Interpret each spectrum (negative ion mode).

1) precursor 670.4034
strong (>30%): 580.372 [C29H50N5O7- (loss of C3H6O3)] 624.399 [C31H54N5O8- (loss of CH2O2)]
Annotation: Ion formula probably C32H56N5O10-.

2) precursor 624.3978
strong (>30%): 580.373 [C29H50N5O7- (loss of C2H4O)] 624.400 [C31H54N5O8- (precursor)]
medium (5-30%): 285.158 [C12H21N4O4-]
Annotation: Likely formula C31H55N5O8 ([M-H]-, ion C31H54N5O8-). Likely class: Peptidomimetics. This scan alone may not settle the call.

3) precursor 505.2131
strong (>30%): 505.214 [C32H29N2O4- (precursor)]
medium (5-30%): 116.051 [C8H6N-] 477.219 [C31H29N2O3- (loss of CO)]
Annotation: Likely formula C32H30N2O4 ([M-H]-, ion C32H29N2O4-). Likely class: Prenol lipids.
